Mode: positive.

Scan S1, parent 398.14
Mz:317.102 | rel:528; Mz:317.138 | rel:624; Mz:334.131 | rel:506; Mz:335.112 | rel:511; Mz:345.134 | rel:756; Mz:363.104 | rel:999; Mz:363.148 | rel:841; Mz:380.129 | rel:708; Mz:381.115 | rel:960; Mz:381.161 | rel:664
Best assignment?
Not annotated. RT = 3.8 min

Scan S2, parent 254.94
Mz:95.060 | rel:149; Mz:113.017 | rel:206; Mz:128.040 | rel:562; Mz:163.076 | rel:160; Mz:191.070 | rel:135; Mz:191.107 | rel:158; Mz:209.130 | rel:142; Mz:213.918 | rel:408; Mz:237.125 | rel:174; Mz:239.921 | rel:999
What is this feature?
Unknown. RT = 3.4 min

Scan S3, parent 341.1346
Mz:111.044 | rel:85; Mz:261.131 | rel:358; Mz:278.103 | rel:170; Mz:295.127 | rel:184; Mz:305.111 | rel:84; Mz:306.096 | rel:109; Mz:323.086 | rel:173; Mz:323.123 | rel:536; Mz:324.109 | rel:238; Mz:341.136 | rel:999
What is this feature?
By mass alone: 111.044 C6H7O2+. RT = 2.1 min

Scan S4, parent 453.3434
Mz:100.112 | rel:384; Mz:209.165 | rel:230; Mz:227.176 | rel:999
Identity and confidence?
Possibly a dimer of the ion at 227.176. By mass alone: 100.112 C6H14N+. RT = 2.9 min

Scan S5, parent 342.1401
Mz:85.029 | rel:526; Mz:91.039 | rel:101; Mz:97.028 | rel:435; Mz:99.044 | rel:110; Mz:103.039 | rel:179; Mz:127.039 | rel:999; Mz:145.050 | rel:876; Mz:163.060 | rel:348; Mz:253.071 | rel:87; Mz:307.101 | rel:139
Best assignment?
By mass alone: 127.039 C6H7O3+, 103.039 C4H7O3+, 97.028 C5H5O2+, 91.039 C3H7O3+, 85.029 C4H5O2+. RT = 0.9 min

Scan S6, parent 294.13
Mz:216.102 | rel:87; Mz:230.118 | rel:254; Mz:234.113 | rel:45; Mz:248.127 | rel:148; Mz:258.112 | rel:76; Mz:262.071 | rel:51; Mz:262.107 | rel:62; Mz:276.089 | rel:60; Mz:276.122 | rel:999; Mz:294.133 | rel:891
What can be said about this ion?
Unknown. RT = 3.6 min

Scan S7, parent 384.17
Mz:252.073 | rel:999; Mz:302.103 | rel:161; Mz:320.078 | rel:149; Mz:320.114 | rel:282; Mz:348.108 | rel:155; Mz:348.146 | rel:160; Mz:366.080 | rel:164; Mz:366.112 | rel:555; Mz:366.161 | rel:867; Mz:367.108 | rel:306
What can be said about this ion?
No annotation. RT = 2.1 min

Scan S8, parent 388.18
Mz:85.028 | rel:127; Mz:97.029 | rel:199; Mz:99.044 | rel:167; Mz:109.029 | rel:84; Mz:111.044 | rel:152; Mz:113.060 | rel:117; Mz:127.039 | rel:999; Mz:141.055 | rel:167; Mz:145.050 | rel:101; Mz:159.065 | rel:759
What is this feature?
By mass alone: 141.055 C7H9O3+, 127.039 C6H7O3+, 113.060 C6H9O2+, 111.044 C6H7O2+, 109.029 C6H5O2+, 99.044 C5H7O2+, 97.029 C5H5O2+, 85.028 C4H5O2+. RT = 0.9 min

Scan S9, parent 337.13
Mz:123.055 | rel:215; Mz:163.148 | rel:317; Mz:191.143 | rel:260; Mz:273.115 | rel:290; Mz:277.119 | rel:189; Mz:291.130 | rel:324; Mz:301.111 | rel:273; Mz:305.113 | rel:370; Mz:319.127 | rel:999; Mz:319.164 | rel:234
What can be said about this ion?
By mass alone: 163.148 C12H19+. RT = 3.5 min

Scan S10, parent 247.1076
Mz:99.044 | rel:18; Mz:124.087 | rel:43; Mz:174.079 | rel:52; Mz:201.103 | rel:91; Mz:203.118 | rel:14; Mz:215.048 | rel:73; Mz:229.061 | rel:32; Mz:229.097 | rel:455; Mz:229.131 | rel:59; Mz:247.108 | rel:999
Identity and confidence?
By mass alone: 124.087 C6H10N3+. RT = 2.5 min

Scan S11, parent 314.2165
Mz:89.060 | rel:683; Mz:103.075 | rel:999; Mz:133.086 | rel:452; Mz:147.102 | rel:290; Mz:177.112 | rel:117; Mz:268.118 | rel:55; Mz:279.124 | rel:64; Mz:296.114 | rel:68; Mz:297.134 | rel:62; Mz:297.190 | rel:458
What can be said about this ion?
By mass alone: 103.075 C5H11O2+, 89.060 C4H9O2+. RT = 3.7 min

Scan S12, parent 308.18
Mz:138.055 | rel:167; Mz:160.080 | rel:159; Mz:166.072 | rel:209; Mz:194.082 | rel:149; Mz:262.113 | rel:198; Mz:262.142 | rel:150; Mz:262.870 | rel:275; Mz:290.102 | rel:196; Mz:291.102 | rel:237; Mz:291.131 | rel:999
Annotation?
Unknown. RT = 1.6 min

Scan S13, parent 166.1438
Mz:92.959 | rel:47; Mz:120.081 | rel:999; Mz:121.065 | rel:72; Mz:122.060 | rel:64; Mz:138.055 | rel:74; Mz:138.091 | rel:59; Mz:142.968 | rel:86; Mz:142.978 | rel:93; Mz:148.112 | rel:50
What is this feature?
Unknown. RT = 1.3 min

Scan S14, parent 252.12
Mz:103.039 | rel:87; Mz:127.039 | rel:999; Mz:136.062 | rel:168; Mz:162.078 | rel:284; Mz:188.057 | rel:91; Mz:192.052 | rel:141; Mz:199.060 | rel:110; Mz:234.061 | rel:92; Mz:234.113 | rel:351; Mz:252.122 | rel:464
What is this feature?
By mass alone: 127.039 C6H7O3+, 103.039 C4H7O3+. RT = 1.0 min

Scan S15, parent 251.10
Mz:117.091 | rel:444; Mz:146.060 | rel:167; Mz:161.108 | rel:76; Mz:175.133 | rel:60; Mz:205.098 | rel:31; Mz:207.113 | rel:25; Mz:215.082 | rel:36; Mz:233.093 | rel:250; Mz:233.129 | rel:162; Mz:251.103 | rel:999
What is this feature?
By mass alone: 117.091 C6H13O2+. RT = 1.8 min

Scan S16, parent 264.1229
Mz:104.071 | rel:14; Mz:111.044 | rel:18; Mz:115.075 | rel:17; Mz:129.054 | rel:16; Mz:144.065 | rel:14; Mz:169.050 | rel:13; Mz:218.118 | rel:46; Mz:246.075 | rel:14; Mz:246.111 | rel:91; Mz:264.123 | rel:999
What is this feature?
By mass alone: 144.065 C6H10NO3+, 115.075 C6H11O2+, 111.044 C6H7O2+, 104.071 C4H10NO2+. RT = 1.1 min

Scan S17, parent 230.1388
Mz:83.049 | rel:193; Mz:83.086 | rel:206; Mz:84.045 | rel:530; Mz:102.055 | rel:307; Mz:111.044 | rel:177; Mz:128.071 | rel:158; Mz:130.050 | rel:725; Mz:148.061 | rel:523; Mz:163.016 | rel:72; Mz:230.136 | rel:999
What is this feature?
By mass alone: 130.050 C5H8NO3+, 102.055 C4H8NO2+, 84.045 C4H6NO+, 83.086 C6H11+, 83.049 C5H7O+. RT = 1.1 min

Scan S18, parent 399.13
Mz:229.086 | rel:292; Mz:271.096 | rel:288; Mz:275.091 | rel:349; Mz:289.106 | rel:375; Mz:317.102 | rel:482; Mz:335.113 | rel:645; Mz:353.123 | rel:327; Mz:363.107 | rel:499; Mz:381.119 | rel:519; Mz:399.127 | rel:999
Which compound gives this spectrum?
Probably not a sample metabolite as such: calcium adduct ion, CaC15H28O8Na+. Estimated probability 0.84. RT = 3.4 min

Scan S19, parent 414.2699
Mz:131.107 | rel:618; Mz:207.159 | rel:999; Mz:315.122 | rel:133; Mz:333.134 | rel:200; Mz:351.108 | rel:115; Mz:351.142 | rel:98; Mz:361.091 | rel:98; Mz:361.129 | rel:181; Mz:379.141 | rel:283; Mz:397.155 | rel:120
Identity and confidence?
By mass alone: 131.107 C7H15O2+. RT = 3.8 min

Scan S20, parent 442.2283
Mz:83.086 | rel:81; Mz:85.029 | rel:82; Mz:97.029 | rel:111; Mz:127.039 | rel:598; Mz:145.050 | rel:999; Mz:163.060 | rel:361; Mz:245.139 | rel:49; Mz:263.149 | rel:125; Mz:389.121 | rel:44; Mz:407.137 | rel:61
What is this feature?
By mass alone: 127.039 C6H7O3+, 97.029 C5H5O2+, 85.029 C4H5O2+, 83.086 C6H11+. RT = 3.2 min

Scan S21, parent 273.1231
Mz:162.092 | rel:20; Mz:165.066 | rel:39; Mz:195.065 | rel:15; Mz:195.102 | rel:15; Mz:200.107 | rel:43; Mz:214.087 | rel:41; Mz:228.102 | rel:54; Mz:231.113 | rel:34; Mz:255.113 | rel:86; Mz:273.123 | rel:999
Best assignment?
No annotation. RT = 3.3 min

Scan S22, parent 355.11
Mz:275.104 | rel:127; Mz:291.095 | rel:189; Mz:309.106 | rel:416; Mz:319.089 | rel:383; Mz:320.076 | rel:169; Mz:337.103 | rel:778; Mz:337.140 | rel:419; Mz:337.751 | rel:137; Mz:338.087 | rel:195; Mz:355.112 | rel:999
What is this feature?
Unassigned. RT = 1.1 min

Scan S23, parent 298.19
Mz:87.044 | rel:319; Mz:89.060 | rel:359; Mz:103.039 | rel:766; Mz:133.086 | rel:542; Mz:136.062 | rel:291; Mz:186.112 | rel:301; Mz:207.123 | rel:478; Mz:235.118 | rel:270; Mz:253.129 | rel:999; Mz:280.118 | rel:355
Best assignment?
By mass alone: 133.086 C6H13O3+, 89.060 C4H9O2+, 87.044 C4H7O2+. RT = 2.5 min

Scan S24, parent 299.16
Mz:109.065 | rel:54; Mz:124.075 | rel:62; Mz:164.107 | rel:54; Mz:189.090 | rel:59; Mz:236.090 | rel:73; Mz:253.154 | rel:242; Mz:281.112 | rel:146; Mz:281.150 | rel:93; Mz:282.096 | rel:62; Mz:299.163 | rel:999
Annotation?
By mass alone: 109.065 C7H9O+. RT = 2.5 min

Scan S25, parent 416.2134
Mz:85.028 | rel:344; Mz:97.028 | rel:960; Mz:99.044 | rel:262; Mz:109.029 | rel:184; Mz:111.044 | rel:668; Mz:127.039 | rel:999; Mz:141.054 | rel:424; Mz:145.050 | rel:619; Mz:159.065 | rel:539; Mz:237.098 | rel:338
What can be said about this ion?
By mass alone: 127.039 C6H7O3+, 111.044 C6H7O2+, 109.029 C6H5O2+, 99.044 C5H7O2+, 97.028 C5H5O2+, 85.028 C4H5O2+. RT = 0.9 min

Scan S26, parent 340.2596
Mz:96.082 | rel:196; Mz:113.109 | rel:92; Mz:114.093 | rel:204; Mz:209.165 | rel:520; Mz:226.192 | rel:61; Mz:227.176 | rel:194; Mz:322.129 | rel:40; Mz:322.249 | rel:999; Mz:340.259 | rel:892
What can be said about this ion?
No annotation. RT = 3.8 min

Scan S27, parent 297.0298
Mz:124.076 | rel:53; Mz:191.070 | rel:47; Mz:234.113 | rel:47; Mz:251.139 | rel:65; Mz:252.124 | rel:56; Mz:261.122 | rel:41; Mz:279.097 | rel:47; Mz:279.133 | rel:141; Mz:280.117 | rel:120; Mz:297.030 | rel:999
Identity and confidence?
Unassigned. RT = 3.0 min

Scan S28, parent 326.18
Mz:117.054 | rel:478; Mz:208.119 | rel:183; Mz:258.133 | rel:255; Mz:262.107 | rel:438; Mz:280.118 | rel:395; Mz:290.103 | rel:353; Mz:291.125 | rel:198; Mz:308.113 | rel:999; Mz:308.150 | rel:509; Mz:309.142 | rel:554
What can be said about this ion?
By mass alone: 117.054 C5H9O3+. RT = 3.5 min

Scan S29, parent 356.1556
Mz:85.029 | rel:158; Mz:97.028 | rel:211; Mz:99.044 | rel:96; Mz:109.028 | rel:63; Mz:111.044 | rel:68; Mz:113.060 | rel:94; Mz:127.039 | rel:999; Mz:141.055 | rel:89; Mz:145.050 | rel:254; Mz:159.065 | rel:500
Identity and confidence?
By mass alone: 141.055 C7H9O3+, 127.039 C6H7O3+, 113.060 C6H9O2+, 111.044 C6H7O2+, 109.028 C6H5O2+, 99.044 C5H7O2+, 97.028 C5H5O2+, 85.029 C4H5O2+. RT = 0.9 min

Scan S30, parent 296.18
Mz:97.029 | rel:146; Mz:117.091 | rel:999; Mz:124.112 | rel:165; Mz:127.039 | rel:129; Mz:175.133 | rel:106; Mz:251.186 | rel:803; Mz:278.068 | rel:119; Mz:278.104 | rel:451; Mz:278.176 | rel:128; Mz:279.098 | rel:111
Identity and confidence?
By mass alone: 124.112 C8H14N+, 117.091 C6H13O2+. RT = 1.8 min

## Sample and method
Source given for the study: environmental samples
Acquired on: Q Exactive
Preparation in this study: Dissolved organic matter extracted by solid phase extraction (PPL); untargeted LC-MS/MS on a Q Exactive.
Sample metadata: setting: coral reef incubation experiment; extract: solid phase extraction PPL; material: coral reef dissolved organic matter (PPL extract)
Study: Coral reef DOM - REACTOME Hawaii 2017
Keywords: Coral, Incubation, Marine DOM
